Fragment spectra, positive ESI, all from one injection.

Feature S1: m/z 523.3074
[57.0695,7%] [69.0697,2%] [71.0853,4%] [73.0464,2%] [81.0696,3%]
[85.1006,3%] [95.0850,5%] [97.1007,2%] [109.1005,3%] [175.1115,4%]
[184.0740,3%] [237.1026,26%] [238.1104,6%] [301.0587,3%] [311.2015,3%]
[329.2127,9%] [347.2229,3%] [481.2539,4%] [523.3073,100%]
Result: By mass alone: 109.1005 C8H13+, 97.1007 C7H13+, 95.0850 C7H11+, 85.1006 C6H13+, 81.0696 C6H9+, 71.0853 C5H11+, 69.0697 C5H9+, 57.0695 C4H9+. It comes off at 12.3 min.

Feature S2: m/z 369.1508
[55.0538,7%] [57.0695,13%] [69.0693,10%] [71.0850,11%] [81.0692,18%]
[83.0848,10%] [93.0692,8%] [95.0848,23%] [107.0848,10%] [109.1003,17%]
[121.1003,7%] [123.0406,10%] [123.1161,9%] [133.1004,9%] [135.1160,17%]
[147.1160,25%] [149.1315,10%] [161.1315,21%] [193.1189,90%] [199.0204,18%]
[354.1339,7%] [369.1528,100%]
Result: Neutral losses: C6H8O6 to 193.1189. By mass alone: 161.1315 C12H17+, 149.1315 C11H17+, 147.1160 C11H15+, 135.1160 C10H15+, 133.1004 C10H13+, 123.1161 C9H15+, 121.1003 C9H13+, 109.1003 C8H13+, 107.0848 C8H11+, 95.0848 C7H11+, 93.0692 C7H9+, 83.0848 C6H11+, 81.0692 C6H9+, 71.0850 C5H11+, 69.0693 C5H9+, 57.0695 C4H9+, 55.0538 C4H7+. Candidate ion formulas, none certain: C16H26NaO8+ 0.27. It comes off at 12.3 min.

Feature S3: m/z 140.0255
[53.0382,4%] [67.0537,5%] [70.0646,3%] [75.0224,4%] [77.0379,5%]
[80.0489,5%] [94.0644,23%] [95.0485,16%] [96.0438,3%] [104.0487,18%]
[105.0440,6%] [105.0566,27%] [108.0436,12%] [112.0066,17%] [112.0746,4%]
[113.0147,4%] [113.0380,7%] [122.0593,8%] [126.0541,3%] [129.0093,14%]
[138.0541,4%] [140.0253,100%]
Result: Composition C7H7ClN+; not identified further. May be an in-source fragment. It comes off at 12.3 min.

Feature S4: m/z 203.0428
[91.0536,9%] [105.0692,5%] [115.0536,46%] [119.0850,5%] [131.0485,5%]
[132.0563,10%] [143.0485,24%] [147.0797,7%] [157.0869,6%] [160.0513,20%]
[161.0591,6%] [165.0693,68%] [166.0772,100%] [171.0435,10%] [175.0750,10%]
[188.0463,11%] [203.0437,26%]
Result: Not annotated. It comes off at 12.3 min.

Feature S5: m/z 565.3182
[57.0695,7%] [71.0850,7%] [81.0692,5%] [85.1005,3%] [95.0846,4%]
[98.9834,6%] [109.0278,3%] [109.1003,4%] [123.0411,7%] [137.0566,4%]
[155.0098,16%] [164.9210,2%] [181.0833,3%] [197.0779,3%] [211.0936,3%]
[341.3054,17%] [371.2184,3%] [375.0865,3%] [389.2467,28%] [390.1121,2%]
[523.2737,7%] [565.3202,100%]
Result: By mass alone: 109.1003 C8H13+, 109.0278 C6H5O2+, 95.0846 C7H11+, 85.1005 C6H13+, 81.0692 C6H9+, 71.0850 C5H11+, 57.0695 C4H9+. It comes off at 12.4 min.

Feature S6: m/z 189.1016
[55.0538,33%] [C4H7+] [56.9644,12%] [69.0330,11%] [C4H5O+] [79.0536,12%] [C6H7+] [83.0849,33%]
[90.0167,100%] [91.0536,38%] [C7H7+ loss of C4H6N2O] [93.0694,10%] [C7H9+ loss of C4H4N2O] [105.0692,48%] [C8H9+ loss of C3H4N2O] [115.0535,31%] [C9H7+ loss of C2H6N2O]
[117.0690,15%] [C9H9+ loss of C2H4N2O] [119.0847,31%] [C9H11+ loss of C2H2N2O] [128.0612,20%] [C10H8+•] [129.0690,11%] [C10H9+ loss of CH4N2O] [133.0640,16%] [C9H9O+ loss of C2H4N2]
[133.1004,25%] [C10H13+ loss of CN2O] [143.0847,20%] [147.0796,18%] [C10H11O+ loss of CH2N2] [161.0950,25%] [161.1069,18%] [C10H13N2+ loss of CO]
[174.0661,11%] [189.1026,34%] [C11H13N2O+ (precursor)]
Result: Tentative composition C11H13N2O+. A better scan would help confirm this. It comes off at 12.4 min.

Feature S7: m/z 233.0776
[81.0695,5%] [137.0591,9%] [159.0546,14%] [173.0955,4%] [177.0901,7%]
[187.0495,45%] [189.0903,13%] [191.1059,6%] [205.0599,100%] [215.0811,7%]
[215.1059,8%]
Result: Tentative composition C11H14NaO4+. This ion alone may not settle the call. It comes off at 12.4 min.

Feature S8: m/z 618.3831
[55.0538,6%] [C4H7+] [60.0804,21%] [C3H10N+] [69.0695,9%] [C5H9+] [73.0276,4%] [C3H5O2+] [81.0693,7%] [C6H9+]
[83.0850,9%] [C6H11+] [85.0277,100%] [C4H5O2+] [95.0849,5%] [C7H11+] [97.1005,7%] [C7H13+] [104.1066,4%] [C5H14NO+]
[109.1006,4%] [C8H13+] [141.0175,12%] [C6H5O4+] [144.1011,8%] [C7H14NO2+] [264.2662,5%] [C18H34N+] [345.1421,5%]
[365.2684,4%] [424.3419,8%] [442.3514,65%] [554.6229,4%] [559.1616,4%]
[618.3826,19%] [C31H56NO11+ (precursor)]
Result: Ion C31H56NO11+, likely [M+H]+ of C31H55NO11; structure open. Class: Fatty Acyls. It comes off at 12.4 min.

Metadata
Species: Homo sapiens
Mass spectrometer: Orbitrap Fusion Lumos
Extract: cold ethanol protein precipitation
Method: C18 HSS T3, positive mode
Material: plasma (NIST SRM 1950)
Title: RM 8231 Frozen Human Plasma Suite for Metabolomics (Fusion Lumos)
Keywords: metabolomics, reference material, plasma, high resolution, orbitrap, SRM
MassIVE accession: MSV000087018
